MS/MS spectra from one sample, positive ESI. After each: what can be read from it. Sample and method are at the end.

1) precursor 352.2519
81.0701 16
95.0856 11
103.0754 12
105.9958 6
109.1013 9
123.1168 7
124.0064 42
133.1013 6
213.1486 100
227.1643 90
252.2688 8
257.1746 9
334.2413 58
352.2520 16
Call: Ion C17H38NO4S+, likely [M+H]+ of C17H37NO4S; structure open. Much of the strong signal is not assigned to this ion. Elutes at 592 s.

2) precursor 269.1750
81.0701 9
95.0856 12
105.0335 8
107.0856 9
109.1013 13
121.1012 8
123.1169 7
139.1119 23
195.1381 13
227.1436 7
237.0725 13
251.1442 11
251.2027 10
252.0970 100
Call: Ion C15H25O4+, likely [M+H]+ of C15H24O4; structure open. Elutes at 595 s.

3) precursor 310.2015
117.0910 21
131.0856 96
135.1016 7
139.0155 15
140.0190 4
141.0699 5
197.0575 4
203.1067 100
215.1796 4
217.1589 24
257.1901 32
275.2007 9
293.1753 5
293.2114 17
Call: Ion C17H28NO4+, likely [M+NH4]+ of C17H24O4; structure open. Much of the strong signal is not assigned to this ion. Elutes at 596 s.

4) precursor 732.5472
97.0649 3
99.0806 5 C6H11O+
101.0963 4 C6H13O+
115.0755 16 C6H11O2+
117.0912 100 C6H13O2+
175.1331 41 C9H19O3+
233.1751 15 C12H25O4+
291.2169 4 C15H31O5+
Call: [M+NH4]+ of C36H74O13, probably PPG (12), CC(O)COC(C)COC(C)COC(C)COC(C)COC(C)COC(C)COC(C)COC(C)COC(C)COC(C)COC(C)CO. Likely class: Organooxygen compounds. Elutes at 595 s.
Ranked candidates for C36H74O13 [M+NH4]+: PPG (12), CC(O)COC(C)COC(C)COC(C)COC(C)COC(C)COC(C)COC(C)COC(C)COC(C)COC(C)COC(C)CO 0.89 | something else 0.11

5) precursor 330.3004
81.0701 6 C6H9+
85.1013 5 C6H13+
95.0856 6 C7H11+
98.9843 7
102.0550 31 C4H8NO2+
107.0855 5 C8H11+
109.1012 4 C8H13+
116.0707 26 C5H10NO2+
120.0656 20 C4H10NO3+
231.2110 5 C17H27+
277.2165 7
295.2266 12
313.1832 10
330.3001 100 C19H40NO3+ precursor
Call: Tentatively CCCCCCCCCCCCCCCNC(C(=O)O)C(C)O or a related isomer (C19H39NO3, [M+H]+). Elutes at 590 s.
Ranked candidates for C19H39NO3 [M+H]+: CCCCCCCCCCCCCCCNC(C(=O)O)C(C)O 0.52 | something else 0.48

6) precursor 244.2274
81.0701 33 C6H9+
83.0857 18 C6H11+
85.1013 18 C6H13+
95.0856 50 C7H11+
107.0857 15 C8H11+
109.1014 34 C8H13+
162.0913 14
180.1750 23 C12H22N+
183.1747 14 C12H23O+
226.1299 13
226.1807 88
226.2157 32 C14H28NO+
227.2008 100 C14H27O2+
244.2263 91 C14H30NO2+ precursor
Call: Tentatively N-lauroylethanolamine, CCCCCCCCCCCC(=O)NCCO or a related isomer (C14H29NO2, [M+H]+). Likely class: Organonitrogen compounds. Elutes at 594 s.

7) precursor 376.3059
83.0857 15 C6H11+
89.0598 17
91.0543 9 C7H7+
93.0700 12 C7H9+
95.0856 25 C7H11+
107.0856 28 C8H11+
109.1012 19 C8H13+
121.1012 25 C9H13+
133.0861 9
135.1169 100 C10H15+
149.1326 11 C11H17+
151.0966 30 C6H15O4+
153.1275 14 C10H17O+
191.1795 29 C14H23+
Call: Ion C20H42NO5+, likely [M+NH4]+ of C20H38O5; structure open. Elutes at 589 s.

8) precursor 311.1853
81.0701 67 C6H9+
95.0856 80 C7H11+
107.0856 56 C8H11+
109.1012 63 C8H13+
119.0856 54 C9H11+
121.1012 56 C9H13+
131.0856 60 C10H11+
153.0911 57 C9H13O2+
199.0599 73 C9H11O5+
209.1170 87 C12H17O3+
235.1516 85
265.1804 100 C16H25O3+
266.1837 69
275.2014 65
Call: Ion C17H27O5+, likely [M+H]+ of C17H26O5; structure open. A better scan would help confirm this. Elutes at 589 s.

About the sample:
Source given for the study: environmental samples
Acquired on: Q Exactive
Study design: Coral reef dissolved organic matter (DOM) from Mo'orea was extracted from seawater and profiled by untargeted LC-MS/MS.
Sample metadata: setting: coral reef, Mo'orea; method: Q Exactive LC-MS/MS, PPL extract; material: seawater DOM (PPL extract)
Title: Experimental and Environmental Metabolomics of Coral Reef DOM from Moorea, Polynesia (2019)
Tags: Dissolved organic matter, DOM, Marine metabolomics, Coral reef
